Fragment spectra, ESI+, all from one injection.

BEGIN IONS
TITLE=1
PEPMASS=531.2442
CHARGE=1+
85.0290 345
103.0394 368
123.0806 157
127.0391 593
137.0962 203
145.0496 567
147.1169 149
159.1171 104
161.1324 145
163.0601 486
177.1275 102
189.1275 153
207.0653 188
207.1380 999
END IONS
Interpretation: Ion C25H39O12+, likely [M+H]+ of C25H38O12; structure open. Estimated probability 0.78. Observed at 4.1 min.
Peaks: 85.0290 C4H5O2+; 103.0394 C4H7O3+; 123.0806 C8H11O+; 137.0962 C9H13O+; 145.0496 C6H9O4+; 147.1169 C11H15+; 159.1171 C12H15+; 161.1324 C12H17+; 163.0601 C6H11O5+; 177.1275 C12H17O+; 189.1275 C13H17O+; 207.0653 C11H11O4+; 207.1380 C13H19O2+

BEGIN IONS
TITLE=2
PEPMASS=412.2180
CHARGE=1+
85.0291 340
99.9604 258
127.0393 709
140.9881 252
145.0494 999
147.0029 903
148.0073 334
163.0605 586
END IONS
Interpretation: Best ion formula, uncertain: C17H34NO10+. Estimated probability 0.74. Observed at 3.6 min.
Peaks: 85.0291 C4H5O2+; 145.0494 C6H9O4+; 163.0605 C6H11O5+

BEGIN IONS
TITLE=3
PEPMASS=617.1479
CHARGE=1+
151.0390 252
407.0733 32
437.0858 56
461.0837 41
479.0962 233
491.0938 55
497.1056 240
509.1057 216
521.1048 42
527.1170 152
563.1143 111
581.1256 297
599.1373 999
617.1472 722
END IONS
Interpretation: [M+Na]+ of C27H30O15, probably Vicenin 2, O=c1cc(-c2ccc(O)cc2)oc2c(C3OC(CO)C(O)C(O)C3O)c(O)c(C3OC(CO)C(O)C(O)C3O)c(O)c12. Likely class: Flavonoids. Estimated probability 0.83. Observed at 3.5 min.
Chance of each structure for C27H30O15 [M+Na]+: Vicenin 2, O=c1cc(-c2ccc(O)cc2)oc2c(C3OC(CO)C(O)C(O)C3O)c(O)c(C3OC(CO)C(O)C(O)C3O)c(O)c12 0.83; O=c1c(-c2ccc(O)cc2)coc2c(C3OC(CO)C(O)C(O)C3O)c(O)c(C3OC(CO)C(O)C(O)C3O)c(O)c12 0.04; other 0.13
Peaks: 151.0390 C8H7O3+; 437.0858 C21H18NaO9+; 497.1056 C23H22NaO11+; 509.1057 C24H22NaO11+; 599.1373 C27H28NaO14+ (H2O lost); 617.1472 C27H30NaO15+ (precursor)

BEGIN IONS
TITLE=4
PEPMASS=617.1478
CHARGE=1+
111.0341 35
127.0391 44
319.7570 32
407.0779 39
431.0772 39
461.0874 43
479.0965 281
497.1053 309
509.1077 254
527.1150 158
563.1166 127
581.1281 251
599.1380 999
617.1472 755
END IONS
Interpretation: [M+Na]+ of C27H30O15, probably Vicenin 2, O=c1cc(-c2ccc(O)cc2)oc2c(C3OC(CO)C(O)C(O)C3O)c(O)c(C3OC(CO)C(O)C(O)C3O)c(O)c12. Likely class: Flavonoids. Estimated probability 0.82. Observed at 3.6 min.
Chance of each structure for C27H30O15 [M+Na]+: Vicenin 2, O=c1cc(-c2ccc(O)cc2)oc2c(C3OC(CO)C(O)C(O)C3O)c(O)c(C3OC(CO)C(O)C(O)C3O)c(O)c12 0.82; O=c1c(-c2ccc(O)cc2)coc2c(C3OC(CO)C(O)C(O)C3O)c(O)c(C3OC(CO)C(O)C(O)C3O)c(O)c12 0.04; other 0.14
Peaks: 461.0874 C25H17O9+; 497.1053 C23H22NaO11+; 527.1150 C24H24NaO12+ (C3H6O3 lost); 599.1380 C27H28NaO14+ (H2O lost); 617.1472 C27H30NaO15+ (precursor)

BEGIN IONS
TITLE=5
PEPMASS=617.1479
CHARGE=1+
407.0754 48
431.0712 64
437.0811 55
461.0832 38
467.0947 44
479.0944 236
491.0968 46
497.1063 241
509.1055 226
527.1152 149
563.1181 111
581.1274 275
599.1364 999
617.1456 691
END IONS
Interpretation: [M+Na]+ of C27H30O15, probably Vicenin 2, O=c1cc(-c2ccc(O)cc2)oc2c(C3OC(CO)C(O)C(O)C3O)c(O)c(C3OC(CO)C(O)C(O)C3O)c(O)c12. Likely class: Flavonoids. Estimated probability 0.83. Observed at 3.6 min.
Chance of each structure for C27H30O15 [M+Na]+: Vicenin 2, O=c1cc(-c2ccc(O)cc2)oc2c(C3OC(CO)C(O)C(O)C3O)c(O)c(C3OC(CO)C(O)C(O)C3O)c(O)c12 0.83; O=c1c(-c2ccc(O)cc2)coc2c(C3OC(CO)C(O)C(O)C3O)c(O)c(C3OC(CO)C(O)C(O)C3O)c(O)c12 0.04; other 0.13
Peaks: 407.0754 C20H16NaO8+; 467.0947 C22H20NaO10+; 479.0944 C23H20NaO10+; 509.1055 C24H22NaO11+; 527.1152 C24H24NaO12+ (C3H6O3 lost); 599.1364 C27H28NaO14+ (H2O lost); 617.1456 C27H30NaO15+ (precursor)

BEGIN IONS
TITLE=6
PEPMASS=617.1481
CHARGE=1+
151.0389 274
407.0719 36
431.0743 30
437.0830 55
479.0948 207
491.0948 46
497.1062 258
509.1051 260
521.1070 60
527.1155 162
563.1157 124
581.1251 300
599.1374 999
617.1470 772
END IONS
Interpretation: [M+Na]+ of C27H30O15, probably Vicenin 2, O=c1cc(-c2ccc(O)cc2)oc2c(C3OC(CO)C(O)C(O)C3O)c(O)c(C3OC(CO)C(O)C(O)C3O)c(O)c12. Likely class: Flavonoids. Estimated probability 0.83. Observed at 3.5 min.
Chance of each structure for C27H30O15 [M+Na]+: Vicenin 2, O=c1cc(-c2ccc(O)cc2)oc2c(C3OC(CO)C(O)C(O)C3O)c(O)c(C3OC(CO)C(O)C(O)C3O)c(O)c12 0.83; O=c1c(-c2ccc(O)cc2)coc2c(C3OC(CO)C(O)C(O)C3O)c(O)c(C3OC(CO)C(O)C(O)C3O)c(O)c12 0.04; other 0.13
Peaks: 151.0389 C8H7O3+; 437.0830 C21H18NaO9+; 479.0948 C23H20NaO10+; 509.1051 C24H22NaO11+; 527.1155 C24H24NaO12+ (C3H6O3 lost); 599.1374 C27H28NaO14+ (H2O lost); 617.1470 C27H30NaO15+ (precursor)

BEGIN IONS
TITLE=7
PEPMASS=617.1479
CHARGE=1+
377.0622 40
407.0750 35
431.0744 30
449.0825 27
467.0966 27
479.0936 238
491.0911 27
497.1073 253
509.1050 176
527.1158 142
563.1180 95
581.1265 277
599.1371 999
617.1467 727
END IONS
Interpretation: [M+Na]+ of C27H30O15, probably Vicenin 2, O=c1cc(-c2ccc(O)cc2)oc2c(C3OC(CO)C(O)C(O)C3O)c(O)c(C3OC(CO)C(O)C(O)C3O)c(O)c12. Estimated probability 0.83. Observed at 3.5 min.
Chance of each structure for C27H30O15 [M+Na]+: Vicenin 2, O=c1cc(-c2ccc(O)cc2)oc2c(C3OC(CO)C(O)C(O)C3O)c(O)c(C3OC(CO)C(O)C(O)C3O)c(O)c12 0.83; O=c1c(-c2ccc(O)cc2)coc2c(C3OC(CO)C(O)C(O)C3O)c(O)c(C3OC(CO)C(O)C(O)C3O)c(O)c12 0.04; other 0.13
Peaks: 479.0936 C23H20NaO10+; 509.1050 C24H22NaO11+; 527.1158 C24H24NaO12+ (C3H6O3 lost); 599.1371 C27H28NaO14+ (H2O lost); 617.1467 C27H30NaO15+ (precursor)

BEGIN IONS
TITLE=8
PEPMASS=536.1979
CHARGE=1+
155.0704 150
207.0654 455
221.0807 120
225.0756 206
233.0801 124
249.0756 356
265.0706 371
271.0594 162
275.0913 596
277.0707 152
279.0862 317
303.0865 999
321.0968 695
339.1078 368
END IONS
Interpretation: Ion C22H34NO14+, likely [M+NH4]+ of C22H30O14; structure open. Estimated probability 0.98. Observed at 3.6 min.
Peaks: 155.0704 C8H11O3+; 207.0654 C11H11O4+; 221.0807 C12H13O4+; 225.0756 C11H13O5+; 233.0801 C13H13O4+; 249.0756 C13H13O5+; 265.0706 C13H13O6+; 271.0594 C15H11O5+; 275.0913 C15H15O5+; 277.0707 C14H13O6+; 279.0862 C14H15O6+; 339.1078 C16H19O8+

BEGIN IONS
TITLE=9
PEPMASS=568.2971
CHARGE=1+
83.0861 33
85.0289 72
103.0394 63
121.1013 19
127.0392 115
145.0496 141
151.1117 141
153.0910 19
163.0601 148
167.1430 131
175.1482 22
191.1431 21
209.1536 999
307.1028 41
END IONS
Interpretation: Ion C25H46NO13+, likely [M+NH4]+ of C25H42O13; structure open. This scan alone may not settle the call. Estimated probability 0.81. Observed at 3.6 min.
Peaks: 85.0289 C4H5O2+; 103.0394 C4H7O3+; 145.0496 C6H9O4+; 151.1117 C10H15O+; 163.0601 C6H11O5+; 167.1430 C11H19O+; 209.1536 C13H21O2+; 307.1028 C12H19O9+

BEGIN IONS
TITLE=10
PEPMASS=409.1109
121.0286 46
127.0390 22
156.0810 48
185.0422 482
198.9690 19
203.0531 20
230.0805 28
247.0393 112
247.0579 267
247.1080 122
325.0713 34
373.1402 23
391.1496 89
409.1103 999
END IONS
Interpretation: Tentatively Sinapoylhexoside, COc1cc(C=CC(=O)OC2OC(CO)C(O)C(O)C2O)cc(OC)c1O or a related isomer (C17H22O10, [M+Na]+). This scan alone may not settle the call. Estimated probability 0.60. Observed at 3.5 min.
Chance of each structure for C17H22O10 [M+Na]+: Sinapoylhexoside, COc1cc(C=CC(=O)OC2OC(CO)C(O)C(O)C2O)cc(OC)c1O 0.11; Sinapic acid O-glucoside, COc1cc(C=CC(=O)O)cc(OC)c1OC1OC(CO)C(O)C(O)C1O 0.06; other 0.83
Peaks: 121.0286 C7H5O2+; 185.0422 C6H10NaO5+; 203.0531 C6H12NaO6+; 247.0579 C11H12NaO5+; 409.1103 C17H22NaO10+ (precursor)

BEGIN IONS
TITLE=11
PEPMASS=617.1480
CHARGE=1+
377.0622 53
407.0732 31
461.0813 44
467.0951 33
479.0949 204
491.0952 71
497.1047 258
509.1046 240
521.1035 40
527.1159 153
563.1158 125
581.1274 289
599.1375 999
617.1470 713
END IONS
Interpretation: [M+Na]+ of C27H30O15, probably Vicenin 2, O=c1cc(-c2ccc(O)cc2)oc2c(C3OC(CO)C(O)C(O)C3O)c(O)c(C3OC(CO)C(O)C(O)C3O)c(O)c12. Likely class: Flavonoids. Estimated probability 0.83. Observed at 3.4 min.
Chance of each structure for C27H30O15 [M+Na]+: Vicenin 2, O=c1cc(-c2ccc(O)cc2)oc2c(C3OC(CO)C(O)C(O)C3O)c(O)c(C3OC(CO)C(O)C(O)C3O)c(O)c12 0.83; O=c1c(-c2ccc(O)cc2)coc2c(C3OC(CO)C(O)C(O)C3O)c(O)c(C3OC(CO)C(O)C(O)C3O)c(O)c12 0.04; other 0.13
Peaks: 377.0622 C19H14NaO7+; 479.0949 C23H20NaO10+; 497.1047 C23H22NaO11+; 509.1046 C24H22NaO11+; 527.1159 C24H24NaO12+ (C3H6O3 lost); 599.1375 C27H28NaO14+ (H2O lost); 617.1470 C27H30NaO15+ (precursor)

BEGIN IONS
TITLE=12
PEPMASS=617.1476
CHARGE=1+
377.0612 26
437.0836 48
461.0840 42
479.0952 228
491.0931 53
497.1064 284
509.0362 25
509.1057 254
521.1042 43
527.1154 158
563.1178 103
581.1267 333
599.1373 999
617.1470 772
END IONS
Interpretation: [M+Na]+ of C27H30O15, probably Vicenin 2, O=c1cc(-c2ccc(O)cc2)oc2c(C3OC(CO)C(O)C(O)C3O)c(O)c(C3OC(CO)C(O)C(O)C3O)c(O)c12. Likely class: Flavonoids. Estimated probability 0.83. Observed at 3.8 min.
Chance of each structure for C27H30O15 [M+Na]+: Vicenin 2, O=c1cc(-c2ccc(O)cc2)oc2c(C3OC(CO)C(O)C(O)C3O)c(O)c(C3OC(CO)C(O)C(O)C3O)c(O)c12 0.83; O=c1c(-c2ccc(O)cc2)coc2c(C3OC(CO)C(O)C(O)C3O)c(O)c(C3OC(CO)C(O)C(O)C3O)c(O)c12 0.04; other 0.13
Peaks: 437.0836 C21H18NaO9+; 479.0952 C23H20NaO10+; 509.1057 C24H22NaO11+; 527.1154 C24H24NaO12+ (C3H6O3 lost); 599.1373 C27H28NaO14+ (H2O lost); 617.1470 C27H30NaO15+ (precursor)

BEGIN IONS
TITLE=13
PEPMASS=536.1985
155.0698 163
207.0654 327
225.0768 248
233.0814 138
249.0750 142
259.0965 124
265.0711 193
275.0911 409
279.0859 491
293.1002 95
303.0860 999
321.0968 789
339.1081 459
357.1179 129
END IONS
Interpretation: Ion C22H34NO14+, likely [M+NH4]+ of C22H30O14; structure open. Estimated probability 0.98. Observed at 3.6 min.
Peaks: 155.0698 C8H11O3+; 207.0654 C11H11O4+; 225.0768 C11H13O5+; 233.0814 C13H13O4+; 249.0750 C13H13O5+; 259.0965 C15H15O4+; 265.0711 C13H13O6+; 275.0911 C15H15O5+; 279.0859 C14H15O6+; 339.1081 C16H19O8+; 357.1179 C16H21O9+

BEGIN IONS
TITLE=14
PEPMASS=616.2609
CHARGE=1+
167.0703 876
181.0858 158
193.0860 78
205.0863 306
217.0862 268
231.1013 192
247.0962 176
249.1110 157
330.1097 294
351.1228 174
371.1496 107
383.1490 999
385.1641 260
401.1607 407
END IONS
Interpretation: Ion C28H42NO14+, likely [M+NH4]+ of C28H38O14; structure open. Likely class: Lignan glycosides. Estimated probability 0.98. Observed at 4.0 min.
Peaks: 167.0703 C9H11O3+; 181.0858 C10H13O3+; 193.0860 C11H13O3+; 205.0863 C12H13O3+; 217.0862 C13H13O3+; 231.1013 C14H15O3+; 247.0962 C14H15O4+; 330.1097 C18H18O6+•

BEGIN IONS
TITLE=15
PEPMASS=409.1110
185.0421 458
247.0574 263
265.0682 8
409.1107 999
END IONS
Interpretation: Tentatively Sinapic acid O-glucoside, COc1cc(C=CC(=O)O)cc(OC)c1OC1OC(CO)C(O)C(O)C1O or a related isomer (C17H22O10, [M+Na]+). Estimated probability 0.50. Observed at 3.9 min.
Peaks: 185.0421 C6H10NaO5+; 247.0574 C11H12NaO5+; 409.1107 C17H22NaO10+ (precursor)

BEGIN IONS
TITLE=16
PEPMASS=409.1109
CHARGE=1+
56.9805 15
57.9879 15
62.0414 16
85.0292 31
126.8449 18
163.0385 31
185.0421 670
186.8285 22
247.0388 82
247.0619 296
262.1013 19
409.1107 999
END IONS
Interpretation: Composition C17H22NaO10+; not identified further. This scan alone may not settle the call. Estimated probability 0.92. Observed at 3.7 min.
Chance of each structure for C17H22O10 [M+Na]+: Sinapic acid O-glucoside, COc1cc(C=CC(=O)O)cc(OC)c1OC1OC(CO)C(O)C(O)C1O 0.09; COC(=O)CCc1cc2c(cc1OC1OC(CO)C(O)C(O)C1O)OCO2 0.04; Sinapoylhexoside, COc1cc(C=CC(=O)OC2OC(CO)C(O)C(O)C2O)cc(OC)c1O 0.03; other 0.84
Peaks: 85.0292 C4H5O2+; 163.0385 C9H7O3+; 185.0421 C6H10NaO5+; 409.1107 C17H22NaO10+ (precursor)

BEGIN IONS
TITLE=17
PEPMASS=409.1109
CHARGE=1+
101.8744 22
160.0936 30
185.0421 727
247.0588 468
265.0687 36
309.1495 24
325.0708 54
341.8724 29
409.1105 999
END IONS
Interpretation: Tentatively Sinapoylhexoside, COc1cc(C=CC(=O)OC2OC(CO)C(O)C(O)C2O)cc(OC)c1O or a related isomer (C17H22O10, [M+Na]+). Estimated probability 0.64. Observed at 3.5 min.
Chance of each structure for C17H22O10 [M+Na]+: Sinapoylhexoside, COc1cc(C=CC(=O)OC2OC(CO)C(O)C(O)C2O)cc(OC)c1O 0.12; Sinapic acid O-glucoside, COc1cc(C=CC(=O)O)cc(OC)c1OC1OC(CO)C(O)C(O)C1O 0.07; other 0.81
Peaks: 185.0421 C6H10NaO5+; 247.0588 C11H12NaO5+; 265.0687 C11H14NaO6+; 409.1105 C17H22NaO10+ (precursor)

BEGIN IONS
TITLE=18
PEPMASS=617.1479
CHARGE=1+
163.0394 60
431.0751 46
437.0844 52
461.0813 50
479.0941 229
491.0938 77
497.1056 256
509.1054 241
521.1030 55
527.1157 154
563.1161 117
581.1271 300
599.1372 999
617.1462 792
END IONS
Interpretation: [M+Na]+ of C27H30O15, probably Vicenin 2, O=c1cc(-c2ccc(O)cc2)oc2c(C3OC(CO)C(O)C(O)C3O)c(O)c(C3OC(CO)C(O)C(O)C3O)c(O)c12. Estimated probability 0.83. Observed at 3.6 min.
Chance of each structure for C27H30O15 [M+Na]+: Vicenin 2, O=c1cc(-c2ccc(O)cc2)oc2c(C3OC(CO)C(O)C(O)C3O)c(O)c(C3OC(CO)C(O)C(O)C3O)c(O)c12 0.83; O=c1c(-c2ccc(O)cc2)coc2c(C3OC(CO)C(O)C(O)C3O)c(O)c(C3OC(CO)C(O)C(O)C3O)c(O)c12 0.04; other 0.13
Peaks: 163.0394 C9H7O3+; 431.0751 C24H15O8+; 437.0844 C21H18NaO9+; 479.0941 C23H20NaO10+; 497.1056 C23H22NaO11+; 509.1054 C24H22NaO11+; 527.1157 C24H24NaO12+ (C3H6O3 lost); 599.1372 C27H28NaO14+ (H2O lost); 617.1462 C27H30NaO15+ (precursor)

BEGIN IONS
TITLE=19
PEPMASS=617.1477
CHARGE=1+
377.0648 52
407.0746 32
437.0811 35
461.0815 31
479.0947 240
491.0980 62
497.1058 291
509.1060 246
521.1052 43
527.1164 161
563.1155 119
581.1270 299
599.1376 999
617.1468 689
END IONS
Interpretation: [M+Na]+ of C27H30O15, probably Vicenin 2, O=c1cc(-c2ccc(O)cc2)oc2c(C3OC(CO)C(O)C(O)C3O)c(O)c(C3OC(CO)C(O)C(O)C3O)c(O)c12. Estimated probability 0.83. Observed at 3.5 min.
Chance of each structure for C27H30O15 [M+Na]+: Vicenin 2, O=c1cc(-c2ccc(O)cc2)oc2c(C3OC(CO)C(O)C(O)C3O)c(O)c(C3OC(CO)C(O)C(O)C3O)c(O)c12 0.83; O=c1c(-c2ccc(O)cc2)coc2c(C3OC(CO)C(O)C(O)C3O)c(O)c(C3OC(CO)C(O)C(O)C3O)c(O)c12 0.04; other 0.13
Peaks: 377.0648 C19H14NaO7+; 479.0947 C23H20NaO10+; 491.0980 C26H19O10+; 497.1058 C23H22NaO11+; 509.1060 C24H22NaO11+; 527.1164 C24H24NaO12+ (C3H6O3 lost); 599.1376 C27H28NaO14+ (H2O lost); 617.1468 C27H30NaO15+ (precursor)

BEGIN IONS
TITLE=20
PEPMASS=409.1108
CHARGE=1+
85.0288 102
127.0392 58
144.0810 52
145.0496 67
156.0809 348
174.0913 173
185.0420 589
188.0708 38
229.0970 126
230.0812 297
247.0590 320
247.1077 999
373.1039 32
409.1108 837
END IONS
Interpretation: Composition C17H22NaO10+; not identified further. This scan alone may not settle the call. Observed at 3.6 min.

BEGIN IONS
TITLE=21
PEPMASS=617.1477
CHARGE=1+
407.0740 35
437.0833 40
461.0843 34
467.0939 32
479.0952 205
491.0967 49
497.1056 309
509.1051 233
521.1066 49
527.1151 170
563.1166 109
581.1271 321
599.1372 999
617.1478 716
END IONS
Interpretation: [M+Na]+ of C27H30O15, probably Vicenin 2, O=c1cc(-c2ccc(O)cc2)oc2c(C3OC(CO)C(O)C(O)C3O)c(O)c(C3OC(CO)C(O)C(O)C3O)c(O)c12. Likely class: Flavonoids. Estimated probability 0.83. Observed at 3.8 min.
Chance of each structure for C27H30O15 [M+Na]+: Vicenin 2, O=c1cc(-c2ccc(O)cc2)oc2c(C3OC(CO)C(O)C(O)C3O)c(O)c(C3OC(CO)C(O)C(O)C3O)c(O)c12 0.83; O=c1c(-c2ccc(O)cc2)coc2c(C3OC(CO)C(O)C(O)C3O)c(O)c(C3OC(CO)C(O)C(O)C3O)c(O)c12 0.04; other 0.13
Peaks: 437.0833 C21H18NaO9+; 479.0952 C23H20NaO10+; 497.1056 C23H22NaO11+; 509.1051 C24H22NaO11+; 527.1151 C24H24NaO12+ (C3H6O3 lost); 599.1372 C27H28NaO14+ (H2O lost); 617.1478 C27H30NaO15+ (precursor)

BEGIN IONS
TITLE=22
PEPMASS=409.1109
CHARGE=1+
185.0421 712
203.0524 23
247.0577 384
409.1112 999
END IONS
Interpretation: Tentatively Sinapoylhexoside, COc1cc(C=CC(=O)OC2OC(CO)C(O)C(O)C2O)cc(OC)c1O or a related isomer (C17H22O10, [M+Na]+). Estimated probability 0.64. Observed at 3.9 min.
Chance of each structure for C17H22O10 [M+Na]+: Sinapoylhexoside, COc1cc(C=CC(=O)OC2OC(CO)C(O)C(O)C2O)cc(OC)c1O 0.13; Sinapic acid O-glucoside, COc1cc(C=CC(=O)O)cc(OC)c1OC1OC(CO)C(O)C(O)C1O 0.07; other 0.80
Peaks: 185.0421 C6H10NaO5+; 247.0577 C11H12NaO5+; 409.1112 C17H22NaO10+ (precursor)

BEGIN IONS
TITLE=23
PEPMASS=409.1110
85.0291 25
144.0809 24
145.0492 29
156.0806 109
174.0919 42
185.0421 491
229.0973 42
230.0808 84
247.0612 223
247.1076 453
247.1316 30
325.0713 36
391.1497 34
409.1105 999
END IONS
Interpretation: Composition C17H22NaO10+; not identified further. This scan alone may not settle the call. Estimated probability 0.95. Observed at 3.6 min.
Chance of each structure for C17H22O10 [M+Na]+: COOc1ccc(C=CC(=O)OC2OC(CO)C(O)C(O)C2O)cc1OC 0.11; Sinapic acid O-glucoside, COc1cc(C=CC(=O)O)cc(OC)c1OC1OC(CO)C(O)C(O)C1O 0.04; COC(=O)CCc1cc2c(cc1OC1OC(CO)C(O)C(O)C1O)OCO2 0.03; other 0.82
Peaks: 85.0291 C4H5O2+; 145.0492 C6H9O4+; 185.0421 C6H10NaO5+; 247.0612 C13H11O5+; 247.1316 C13H20NaO3+; 409.1105 C17H22NaO10+ (precursor)

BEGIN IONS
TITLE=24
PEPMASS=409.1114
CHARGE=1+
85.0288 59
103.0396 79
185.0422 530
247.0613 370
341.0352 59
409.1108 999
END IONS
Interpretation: Ion C17H22NaO10+, likely [M+Na]+ of C17H22O10; structure open. Estimated probability 0.71. Observed at 3.7 min.
Chance of each structure for C17H22O10 [M+Na]+: COOc1ccc(C=CC(=O)OC2OC(CO)C(O)C(O)C2O)cc1OC 0.14; Sinapic acid O-glucoside, COc1cc(C=CC(=O)O)cc(OC)c1OC1OC(CO)C(O)C(O)C1O 0.05; COC(=O)CCc1cc2c(cc1OC1OC(CO)C(O)C(O)C1O)OCO2 0.04; other 0.77
Peaks: 85.0288 C4H5O2+; 103.0396 C4H7O3+; 185.0422 C6H10NaO5+; 247.0613 C13H11O5+; 409.1108 C17H22NaO10+ (precursor)

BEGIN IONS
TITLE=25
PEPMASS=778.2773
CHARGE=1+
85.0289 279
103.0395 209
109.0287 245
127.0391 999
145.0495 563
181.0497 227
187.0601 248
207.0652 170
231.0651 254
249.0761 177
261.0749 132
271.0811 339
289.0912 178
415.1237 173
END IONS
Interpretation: Ion C33H48NO20+, likely [M+NH4]+ of C33H44O20; structure open. Estimated probability 0.87. Observed at 4.0 min.
Peaks: 85.0289 C4H5O2+; 103.0395 C4H7O3+; 109.0287 C6H5O2+; 145.0495 C6H9O4+; 181.0497 C9H9O4+; 187.0601 C8H11O5+; 207.0652 C11H11O4+; 231.0651 C13H11O4+; 249.0761 C13H13O5+; 261.0749 C14H13O5+; 271.0811 C12H15O7+; 289.0912 C12H17O8+; 415.1237 C18H23O11+

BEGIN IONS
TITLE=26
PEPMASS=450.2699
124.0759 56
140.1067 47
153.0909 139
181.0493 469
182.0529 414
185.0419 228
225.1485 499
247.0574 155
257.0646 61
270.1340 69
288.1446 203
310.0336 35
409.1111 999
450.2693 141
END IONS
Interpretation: Composition C21H40NO9+; not identified further. This scan alone may not settle the call. Much of the strong signal is not assigned to this ion. Observed at 3.5 min.

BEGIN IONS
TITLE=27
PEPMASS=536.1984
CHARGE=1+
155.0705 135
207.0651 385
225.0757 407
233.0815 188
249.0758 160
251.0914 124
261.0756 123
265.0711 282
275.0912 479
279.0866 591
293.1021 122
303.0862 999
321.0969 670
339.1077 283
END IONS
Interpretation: Ion C22H34NO14+, likely [M+NH4]+ of C22H30O14; structure open. Estimated probability 0.98. Observed at 3.6 min.
Peaks: 155.0705 C8H11O3+; 207.0651 C11H11O4+; 225.0757 C11H13O5+; 233.0815 C13H13O4+; 249.0758 C13H13O5+; 251.0914 C13H15O5+; 261.0756 C14H13O5+; 265.0711 C13H13O6+; 275.0912 C15H15O5+; 279.0866 C14H15O6+; 293.1021 C15H17O6+; 339.1077 C16H19O8+

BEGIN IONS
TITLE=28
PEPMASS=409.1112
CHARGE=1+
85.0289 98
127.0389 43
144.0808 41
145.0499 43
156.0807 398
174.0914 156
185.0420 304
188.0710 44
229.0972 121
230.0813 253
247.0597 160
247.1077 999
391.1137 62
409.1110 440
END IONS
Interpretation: Composition C17H22NaO10+; not identified further. This scan alone may not settle the call. Observed at 3.6 min.

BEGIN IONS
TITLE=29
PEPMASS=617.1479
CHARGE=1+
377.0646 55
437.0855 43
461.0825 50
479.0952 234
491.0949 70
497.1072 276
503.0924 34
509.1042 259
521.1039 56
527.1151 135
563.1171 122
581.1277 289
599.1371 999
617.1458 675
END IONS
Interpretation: [M+Na]+ of C27H30O15, probably Vicenin 2, O=c1cc(-c2ccc(O)cc2)oc2c(C3OC(CO)C(O)C(O)C3O)c(O)c(C3OC(CO)C(O)C(O)C3O)c(O)c12. Estimated probability 0.83. Observed at 3.5 min.
Chance of each structure for C27H30O15 [M+Na]+: Vicenin 2, O=c1cc(-c2ccc(O)cc2)oc2c(C3OC(CO)C(O)C(O)C3O)c(O)c(C3OC(CO)C(O)C(O)C3O)c(O)c12 0.83; O=c1c(-c2ccc(O)cc2)coc2c(C3OC(CO)C(O)C(O)C3O)c(O)c(C3OC(CO)C(O)C(O)C3O)c(O)c12 0.04; other 0.13
Peaks: 377.0646 C19H14NaO7+; 437.0855 C21H18NaO9+; 479.0952 C23H20NaO10+; 509.1042 C24H22NaO11+; 527.1151 C24H24NaO12+ (C3H6O3 lost); 599.1371 C27H28NaO14+ (H2O lost); 617.1458 C27H30NaO15+ (precursor)

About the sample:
Organism or sample type: Clusia rosea
Instrument: Orbitrap Fusion
Material: leaf
Setting: botanical garden, adult live plants
Title: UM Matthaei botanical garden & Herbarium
